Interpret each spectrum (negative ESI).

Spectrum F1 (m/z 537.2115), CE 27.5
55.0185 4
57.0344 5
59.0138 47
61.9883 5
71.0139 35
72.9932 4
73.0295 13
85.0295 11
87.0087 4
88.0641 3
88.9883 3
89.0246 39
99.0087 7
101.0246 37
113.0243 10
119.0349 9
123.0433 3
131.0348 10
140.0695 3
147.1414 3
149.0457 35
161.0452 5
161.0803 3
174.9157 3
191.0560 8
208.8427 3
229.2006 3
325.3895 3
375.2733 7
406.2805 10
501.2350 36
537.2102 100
Tentative composition C24H38ClO11-. (p = 0.77).
Peaks:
- 537.2102: C24H38ClO11- (precursor)
- 501.2350: C24H37O11- (loss of HCl)
- 191.0560: C7H11O6-
- 161.0452: C6H9O5-
- 149.0457: C5H9O5-
- 131.0348: C5H7O4-
- 119.0349: C4H7O4-
- 113.0243: C5H5O3-
- 101.0246: C4H5O3-
- 99.0087: C4H3O3-
- 89.0246: C3H5O3-
- 88.9883: C2HO4-
- 87.0087: C3H3O3-
- 85.0295: C4H5O2-
- 73.0295: C3H5O2-
- 72.9932: C2HO3-
- 71.0139: C3H3O2-
- 59.0138: C2H3O2-
- 57.0344: C3H5O-
- 55.0185: C3H3O-

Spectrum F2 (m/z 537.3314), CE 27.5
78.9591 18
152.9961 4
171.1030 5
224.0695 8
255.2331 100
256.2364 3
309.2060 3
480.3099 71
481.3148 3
C25H50N2O8P-; most likely C25H51N2O8P as [M-H]-. No structure assigned. (p = 0.84).
Candidates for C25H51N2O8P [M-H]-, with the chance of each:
- CCCCCCCCCCCCCCCC(=O)OCC(COP(=O)(O)OCCN(C)C)OC(=O)NC (in silico), p=15%
- other, p=85%
Peaks:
- 480.3099: C23H47NO7P- (loss of C2H3NO)
- 255.2331: C16H31O2-
- 224.0695: C7H15NO5P-
- 171.1030: C9H15O3-
- 152.9961: C3H6O5P-
- 78.9591: O3P-

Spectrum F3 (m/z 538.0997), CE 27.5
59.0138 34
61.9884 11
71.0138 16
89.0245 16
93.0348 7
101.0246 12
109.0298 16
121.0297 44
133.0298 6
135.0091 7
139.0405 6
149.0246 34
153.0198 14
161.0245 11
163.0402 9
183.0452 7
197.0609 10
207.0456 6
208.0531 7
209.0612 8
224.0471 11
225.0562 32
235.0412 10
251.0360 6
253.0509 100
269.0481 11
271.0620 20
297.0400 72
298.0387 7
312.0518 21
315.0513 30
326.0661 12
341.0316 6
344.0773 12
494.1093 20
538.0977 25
Tentative composition C26H20NO12-. (p = 0.84).
Peaks:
- 538.0977: C26H20NO12- (precursor)
- 494.1093: C25H20NO10- (loss of CO2)
- 344.0773: C17H14NO7- (loss of C9H6O5)
- 341.0316: C17H9O8- (loss of C9H11NO4)
- 326.0661: C17H12NO6-
- 315.0513: C16H11O7-
- 312.0518: C16H10NO6-
- 297.0400: C16H9O6-
- 271.0620: C15H11O5-
- 253.0509: C15H9O4-
- 225.0562: C14H9O3-
- 224.0471: C14H8O3-•
- 209.0612: C14H9O2-
- 197.0609: C13H9O2-
- 183.0452: C12H7O2-
- 163.0402: C9H7O3-
- 161.0245: C9H5O3-
- 153.0198: C7H5O4-
- 149.0246: C8H5O3-
- 139.0405: C7H7O3-
- 133.0298: C8H5O2-
- 121.0297: C7H5O2-
- 109.0298: C6H5O2-
- 101.0246: C4H5O3-
- 93.0348: C6H5O-
- 89.0245: C3H5O3-
- 71.0138: C3H3O2-
- 59.0138: C2H3O2-

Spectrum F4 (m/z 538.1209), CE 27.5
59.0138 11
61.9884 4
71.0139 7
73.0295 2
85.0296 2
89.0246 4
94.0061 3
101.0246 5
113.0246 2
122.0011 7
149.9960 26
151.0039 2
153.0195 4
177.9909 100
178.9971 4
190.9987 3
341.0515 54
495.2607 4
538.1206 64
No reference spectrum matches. Candidate ion formulas, none certain: C23H24NO14- 0.71. Top candidate: [M-H]- of C23H25NO14. If C23H24NO14-: fragments: 341.0515 C14H13O10-, 101.0246 C4H5O3-, 71.0139 C3H3O2-, 59.0138 C2H3O2-.

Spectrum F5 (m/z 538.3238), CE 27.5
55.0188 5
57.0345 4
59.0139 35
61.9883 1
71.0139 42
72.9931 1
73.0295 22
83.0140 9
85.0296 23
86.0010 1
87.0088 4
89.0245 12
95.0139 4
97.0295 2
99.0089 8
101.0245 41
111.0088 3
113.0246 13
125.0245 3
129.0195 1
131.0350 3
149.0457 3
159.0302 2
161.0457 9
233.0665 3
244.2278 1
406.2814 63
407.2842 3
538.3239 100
Tentative composition C25H48NO11-. (p = 0.84).
Peaks:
- 538.3239: C25H48NO11- (precursor)
- 406.2814: C20H40NO7- (loss of C5H8O4)
- 233.0665: C9H13O7-
- 161.0457: C6H9O5-
- 149.0457: C5H9O5-
- 131.0350: C5H7O4-
- 125.0245: C6H5O3-
- 113.0246: C5H5O3-
- 111.0088: C5H3O3-
- 101.0245: C4H5O3-
- 99.0089: C4H3O3-
- 95.0139: C5H3O2-
- 89.0245: C3H5O3-
- 87.0088: C3H3O3-
- 85.0296: C4H5O2-
- 83.0140: C4H3O2-
- 73.0295: C3H5O2-
- 71.0139: C3H3O2-
- 59.0139: C2H3O2-
- 57.0345: C3H5O-
- 55.0188: C3H3O-

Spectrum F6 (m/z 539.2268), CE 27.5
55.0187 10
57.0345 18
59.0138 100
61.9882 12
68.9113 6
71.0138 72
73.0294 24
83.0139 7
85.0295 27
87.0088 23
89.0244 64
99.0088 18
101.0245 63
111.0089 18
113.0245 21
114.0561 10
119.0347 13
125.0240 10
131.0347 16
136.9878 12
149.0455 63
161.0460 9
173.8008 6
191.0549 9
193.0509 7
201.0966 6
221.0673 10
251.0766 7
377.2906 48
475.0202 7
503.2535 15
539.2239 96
Tentative composition C24H40ClO11-. (p = 0.51).
Peaks:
- 539.2239: C24H40ClO11- (precursor)
- 251.0766: C9H15O8-
- 221.0673: C8H13O7-
- 193.0509: C10H9O4-
- 161.0460: C6H9O5-
- 149.0455: C5H9O5-
- 131.0347: C5H7O4-
- 125.0240: C6H5O3-
- 119.0347: C4H7O4-
- 113.0245: C5H5O3-
- 111.0089: C5H3O3-
- 101.0245: C4H5O3-
- 99.0088: C4H3O3-
- 89.0244: C3H5O3-
- 87.0088: C3H3O3-
- 85.0295: C4H5O2-
- 83.0139: C4H3O2-
- 73.0294: C3H5O2-
- 71.0138: C3H3O2-
- 59.0138: C2H3O2-
- 57.0345: C3H5O-
- 55.0187: C3H3O-

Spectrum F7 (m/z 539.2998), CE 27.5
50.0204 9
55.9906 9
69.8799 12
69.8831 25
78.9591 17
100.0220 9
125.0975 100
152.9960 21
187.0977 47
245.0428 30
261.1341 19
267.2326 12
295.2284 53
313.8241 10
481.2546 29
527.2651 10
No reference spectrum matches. Candidate ion formulas, none certain: C25H48O10P- 0.66. Top candidate: [M-H]- of C25H49O10P. If C25H48O10P-: main product ions: 295.2284 C18H31O3-, 267.2326 C17H31O2-, 261.1341 C12H21O6-, 245.0428 C6H14O8P-, 187.0977 C9H15O4-, 152.9960 C3H6O5P-, 125.0975 C8H13O-, 78.9591 O3P-.

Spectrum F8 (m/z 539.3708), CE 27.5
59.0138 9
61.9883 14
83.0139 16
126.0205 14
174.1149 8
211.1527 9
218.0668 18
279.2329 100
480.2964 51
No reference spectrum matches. Candidate ion formulas, none certain: C29H51N2O7- 0.52. If C29H51N2O7-: peaks explained: 480.2964 C26H42NO7-, 279.2329 C18H31O2-, 218.0668 C8H12NO6-, 126.0205 C5H4NO3-, 83.0139 C4H3O2-, 59.0138 C2H3O2-.

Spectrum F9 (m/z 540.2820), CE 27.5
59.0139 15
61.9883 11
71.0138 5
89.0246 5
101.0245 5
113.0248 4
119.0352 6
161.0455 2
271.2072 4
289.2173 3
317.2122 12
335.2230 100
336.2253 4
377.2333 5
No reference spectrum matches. Candidate ion formulas, none certain: C27H42NO10- 0.86. If C27H42NO10-: fragment formulas: 377.2333 C22H33O5-, 335.2230 C20H31O4-, 317.2122 C20H29O3-, 119.0352 C4H7O4-, 101.0245 C4H5O3-, 89.0246 C3H5O3-, 71.0138 C3H3O2-, 59.0139 C2H3O2-.

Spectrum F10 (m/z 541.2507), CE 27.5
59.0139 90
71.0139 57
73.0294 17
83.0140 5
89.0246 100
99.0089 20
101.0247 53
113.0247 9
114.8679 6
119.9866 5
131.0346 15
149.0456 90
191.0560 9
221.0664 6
C23H41O14-; most likely C21H38O12 as [M+CH3COO]-. No structure assigned. (p = 0.86).
Peaks:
- 221.0664: C8H13O7-
- 191.0560: C7H11O6-
- 149.0456: C5H9O5-
- 131.0346: C5H7O4-
- 113.0247: C5H5O3-
- 101.0247: C4H5O3-
- 99.0089: C4H3O3-
- 89.0246: C3H5O3-
- 83.0140: C4H3O2-
- 73.0294: C3H5O2-
- 71.0139: C3H3O2-
- 59.0139: C2H3O2-

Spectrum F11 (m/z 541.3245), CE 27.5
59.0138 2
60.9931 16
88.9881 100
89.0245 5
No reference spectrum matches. Candidate ion formulas, none certain: C26H45N4O8- 0.33. Low-mass fragments fit 89.0245 C3H5O3-.

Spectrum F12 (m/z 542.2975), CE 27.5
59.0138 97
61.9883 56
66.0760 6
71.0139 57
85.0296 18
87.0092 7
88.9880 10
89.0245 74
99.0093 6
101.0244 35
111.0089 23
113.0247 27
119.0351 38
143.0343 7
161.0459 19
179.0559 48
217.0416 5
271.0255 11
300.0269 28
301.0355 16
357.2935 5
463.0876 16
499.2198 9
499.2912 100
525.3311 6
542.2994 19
Tentative composition C27H44NO10-. (p = 0.75).
Peaks:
- 542.2994: C27H44NO10- (precursor)
- 499.2912: C26H43O9- (loss of HNCO)
- 179.0559: C6H11O6-
- 161.0459: C6H9O5-
- 143.0343: C6H7O4-
- 119.0351: C4H7O4-
- 113.0247: C5H5O3-
- 111.0089: C5H3O3-
- 101.0244: C4H5O3-
- 99.0093: C4H3O3-
- 89.0245: C3H5O3-
- 88.9880: C2HO4-
- 87.0092: C3H3O3-
- 85.0296: C4H5O2-
- 71.0139: C3H3O2-
- 59.0138: C2H3O2-

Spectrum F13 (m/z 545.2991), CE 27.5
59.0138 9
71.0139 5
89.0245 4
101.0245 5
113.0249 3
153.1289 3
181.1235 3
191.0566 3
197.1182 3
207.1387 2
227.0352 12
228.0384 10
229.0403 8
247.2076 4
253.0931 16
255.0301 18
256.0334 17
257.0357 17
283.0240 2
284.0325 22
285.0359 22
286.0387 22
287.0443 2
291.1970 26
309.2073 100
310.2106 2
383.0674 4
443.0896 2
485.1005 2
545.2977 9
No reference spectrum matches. No confident formula. Low-mass fragments fit 101.0245 C4H5O3-, 59.0138 C2H3O2-.

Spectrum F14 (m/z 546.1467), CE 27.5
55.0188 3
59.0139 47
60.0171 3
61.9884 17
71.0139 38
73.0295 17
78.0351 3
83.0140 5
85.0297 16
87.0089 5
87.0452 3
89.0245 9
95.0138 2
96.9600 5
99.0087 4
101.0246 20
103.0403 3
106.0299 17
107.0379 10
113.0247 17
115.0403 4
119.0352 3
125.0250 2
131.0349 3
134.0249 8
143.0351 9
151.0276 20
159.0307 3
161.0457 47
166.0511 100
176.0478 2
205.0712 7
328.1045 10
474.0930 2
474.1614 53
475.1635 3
Tentative composition C22H28NO15-. (p = 0.83).
Peaks:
- 474.1614: C20H28NO12- (loss of C2O3)
- 328.1045: C14H18NO8-
- 205.0712: C8H13O6-
- 166.0511: C8H8NO3-
- 161.0457: C6H9O5-
- 151.0276: C7H5NO3-•
- 143.0351: C6H7O4-
- 134.0249: C7H4NO2-
- 115.0403: C5H7O3-
- 113.0247: C5H5O3-
- 107.0379: C6H5NO-•
- 106.0299: C6H4NO-
- 101.0246: C4H5O3-
- 89.0245: C3H5O3-
- 87.0089: C3H3O3-
- 85.0297: C4H5O2-
- 83.0140: C4H3O2-
- 73.0295: C3H5O2-
- 71.0139: C3H3O2-
- 59.0139: C2H3O2-

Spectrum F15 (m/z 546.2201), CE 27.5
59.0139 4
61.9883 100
Tentative composition C24H36NO13-. (p = 0.66).

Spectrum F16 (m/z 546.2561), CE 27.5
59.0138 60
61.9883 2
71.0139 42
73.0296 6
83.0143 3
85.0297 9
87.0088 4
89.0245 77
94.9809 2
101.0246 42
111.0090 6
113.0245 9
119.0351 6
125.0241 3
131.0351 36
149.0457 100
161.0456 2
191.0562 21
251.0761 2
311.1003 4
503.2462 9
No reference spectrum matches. Candidate ion formulas, none certain: C25H40NO12- 0.83; C26H44NO7S2- 0.13. If C25H40NO12-: main product ions: 191.0562 C7H11O6-, 149.0457 C5H9O5-, 131.0351 C5H7O4-, 119.0351 C4H7O4-, 113.0245 C5H5O3-, 111.0090 C5H3O3-, 101.0246 C4H5O3-, 89.0245 C3H5O3-, 85.0297 C4H5O2-, 73.0296 C3H5O2-, 71.0139 C3H3O2-, 59.0138 C2H3O2-.

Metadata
Organism listed for the study: Aconitum carmichaelii
Mass spectrometer: Q Exactive
Dataset: Reference metabolome of Aconitum carmichaelii, several tissues, redundant spectra removed
